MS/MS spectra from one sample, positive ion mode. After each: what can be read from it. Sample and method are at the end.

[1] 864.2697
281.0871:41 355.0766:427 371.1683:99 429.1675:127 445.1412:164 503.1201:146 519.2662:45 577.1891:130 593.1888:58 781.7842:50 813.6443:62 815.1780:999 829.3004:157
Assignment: Likely siloxane background ion. This scan alone may not settle the call. (p = 0.93). tR 1127 s.

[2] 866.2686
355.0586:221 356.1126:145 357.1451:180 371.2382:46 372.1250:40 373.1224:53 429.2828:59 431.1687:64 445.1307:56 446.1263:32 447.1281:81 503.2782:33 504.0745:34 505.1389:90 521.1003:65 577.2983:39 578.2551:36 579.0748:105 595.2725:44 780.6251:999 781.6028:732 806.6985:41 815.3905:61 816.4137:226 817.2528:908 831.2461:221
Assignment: Likely siloxane background ion. This scan alone may not settle the call. (p = 0.93). tR 1127 s.

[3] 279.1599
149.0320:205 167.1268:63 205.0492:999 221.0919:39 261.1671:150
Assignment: Ion formula C16H23O4+; adduct and structure open. This scan alone may not settle the call. Much of the strong signal is not assigned to this ion. tR 1130 s.

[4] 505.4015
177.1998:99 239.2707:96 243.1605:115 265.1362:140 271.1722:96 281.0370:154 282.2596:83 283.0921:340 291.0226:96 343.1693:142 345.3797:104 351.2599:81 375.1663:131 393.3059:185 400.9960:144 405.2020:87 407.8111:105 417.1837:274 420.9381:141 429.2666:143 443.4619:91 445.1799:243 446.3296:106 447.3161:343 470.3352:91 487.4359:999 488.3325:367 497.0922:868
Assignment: Likely siloxane background ion. This scan alone may not settle the call. (p = 0.93). tR 1132 s.

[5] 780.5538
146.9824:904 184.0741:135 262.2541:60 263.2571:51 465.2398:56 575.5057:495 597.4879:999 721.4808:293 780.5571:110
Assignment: Likely formula C42H80NO8P ([M+Na]+, ion C42H80NNaO8P+). Likely class: Glycerophospholipids. (p = 0.83). tR 1133 s.
Assigned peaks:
- 146.9824: C2H5NaO4P+
- 262.2541: C18H32N+
- 465.2398: C23H39NaO6P+
- 575.5057: C37H67O4+
- 721.4808: C39H71NaO8P+ (C3H9N lost)
- 780.5571: precursor

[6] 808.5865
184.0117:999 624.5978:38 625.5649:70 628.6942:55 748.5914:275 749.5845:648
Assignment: Best ion formula, uncertain: C46H83NO8P+. tR 1138 s.

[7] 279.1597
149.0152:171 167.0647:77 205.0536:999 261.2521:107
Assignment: Ion formula C16H23O4+; adduct and structure open. This scan alone may not settle the call. Much of the strong signal is not assigned to this ion. tR 1168 s.

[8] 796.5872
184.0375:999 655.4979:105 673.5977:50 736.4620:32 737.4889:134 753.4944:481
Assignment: Best ion formula, uncertain: C45H83NO8P+. tR 1172 s.
Assigned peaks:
- 184.0375: C4H11NO5P+

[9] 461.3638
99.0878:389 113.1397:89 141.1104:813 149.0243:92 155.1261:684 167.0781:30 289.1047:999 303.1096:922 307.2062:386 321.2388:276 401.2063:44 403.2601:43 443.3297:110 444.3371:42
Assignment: Ion formula C29H49O4+; adduct and structure open. This scan alone may not settle the call. Much of the strong signal is not assigned to this ion. tR 1174 s.

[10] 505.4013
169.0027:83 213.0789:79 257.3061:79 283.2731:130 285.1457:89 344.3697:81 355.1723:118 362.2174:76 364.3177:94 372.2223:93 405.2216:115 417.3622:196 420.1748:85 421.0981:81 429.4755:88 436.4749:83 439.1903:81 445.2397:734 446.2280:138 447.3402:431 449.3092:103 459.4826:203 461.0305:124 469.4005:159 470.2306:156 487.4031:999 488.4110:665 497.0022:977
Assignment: Best ion formula, uncertain: C30H53N2O4+. This scan alone may not settle the call. tR 1177 s.

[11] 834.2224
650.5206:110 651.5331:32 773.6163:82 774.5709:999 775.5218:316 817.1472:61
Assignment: Likely siloxane background ion. This scan alone may not settle the call. (p = 0.93). tR 1190 s.

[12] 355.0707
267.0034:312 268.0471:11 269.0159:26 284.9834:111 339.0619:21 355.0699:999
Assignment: Likely siloxane background ion. (p = 0.95). tR 1214 s.

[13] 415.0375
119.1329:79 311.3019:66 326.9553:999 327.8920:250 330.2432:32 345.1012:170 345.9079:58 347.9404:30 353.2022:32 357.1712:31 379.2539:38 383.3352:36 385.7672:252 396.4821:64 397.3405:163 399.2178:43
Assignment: Likely inorganic or metal-containing ion. This scan alone may not settle the call. (p = 0.78). tR 1219 s.

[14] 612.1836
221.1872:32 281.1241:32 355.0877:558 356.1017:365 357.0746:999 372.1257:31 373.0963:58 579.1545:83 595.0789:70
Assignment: Likely siloxane background ion. This scan alone may not settle the call. (p = 0.93). tR 1221 s.

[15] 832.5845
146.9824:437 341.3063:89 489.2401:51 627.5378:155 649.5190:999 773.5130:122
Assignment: Tentatively the lipid PC 38:4 (C46H84NO8P, [M+Na]+). (p = 0.50). tR 1225 s.
Assigned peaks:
- 146.9824: C2H5NaO4P+
- 341.3063: C21H41O3+
- 489.2401: C25H39NaO6P+
- 773.5130: C43H75NaO8P+ (C3H9N lost)

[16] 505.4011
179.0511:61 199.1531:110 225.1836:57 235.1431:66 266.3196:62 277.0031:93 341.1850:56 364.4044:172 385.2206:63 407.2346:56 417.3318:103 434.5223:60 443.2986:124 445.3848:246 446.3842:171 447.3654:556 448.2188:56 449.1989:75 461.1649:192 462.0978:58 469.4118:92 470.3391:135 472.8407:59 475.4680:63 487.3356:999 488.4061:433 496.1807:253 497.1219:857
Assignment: Best ion formula, uncertain: C30H53N2O4+. This scan alone may not settle the call. tR 1236 s.

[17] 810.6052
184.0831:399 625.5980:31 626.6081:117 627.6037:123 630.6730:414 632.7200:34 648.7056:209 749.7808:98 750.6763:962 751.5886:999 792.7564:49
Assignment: Best ion formula, uncertain: C46H85NO8P+. This scan alone may not settle the call. tR 1243 s.

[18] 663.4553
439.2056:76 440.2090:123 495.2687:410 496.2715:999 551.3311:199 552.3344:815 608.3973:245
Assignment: Tentatively Tris(2,4-di-tert-butylphenyl)phosphate, CC(C)(C)c1ccc(OP(=O)(Oc2ccc(C(C)(C)C)cc2C(C)(C)C)Oc2ccc(C(C)(C)C)cc2C(C)(C)C)c(C(C)(C)C)c1 (C42H63O4P, [M+H]+). (p = 0.69). tR 1252 s.
Assigned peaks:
- 439.2056: C26H32O4P+
- 495.2687: C30H40O4P+
- 551.3311: C34H48O4P+
- 552.3344: C34H49O4P+•
- 608.3973: C38H57O4P+•
Candidates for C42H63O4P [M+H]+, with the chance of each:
- Tris(2,4-di-tert-butylphenyl)phosphate, CC(C)(C)c1ccc(OP(=O)(Oc2ccc(C(C)(C)C)cc2C(C)(C)C)Oc2ccc(C(C)(C)C)cc2C(C)(C)C)c(C(C)(C)C)c1 (0.69)
- something else (0.31)

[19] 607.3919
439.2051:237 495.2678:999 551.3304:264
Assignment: Likely formula C38H55O4P ([M+H]+, ion C38H56O4P+). (p = 0.88). tR 1256 s.
Assigned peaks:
- 439.2051: C26H32O4P+
- 495.2678: C30H40O4P+
- 551.3304: C34H48O4P+ (C4H8 lost)
Candidates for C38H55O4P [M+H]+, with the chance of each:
- CC(C)(C)c1ccc(OP(=O)(Oc2ccc(C(C)(C)C)cc2C(C)(C)C)Oc2ccc(C(C)(C)C)cc2C(C)(C)C)cc1 (in silico) (0.16)
- (2-tert-butylphenyl) bis(2,4-ditert-butylphenyl) phosphate, CC(C)(C)c1ccc(OP(=O)(Oc2ccccc2C(C)(C)C)Oc2ccc(C(C)(C)C)cc2C(C)(C)C)c(C(C)(C)C)c1 (0.04)
- something else (0.80)

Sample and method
Sample origin: Homo sapiens
MS platform: LTQ Velos ETD
This injection: material: cerebrospinal fluid; method: lipidomics LC-MS/MS positive mode; clinical group: reference population (no known metabolic disease)
Title: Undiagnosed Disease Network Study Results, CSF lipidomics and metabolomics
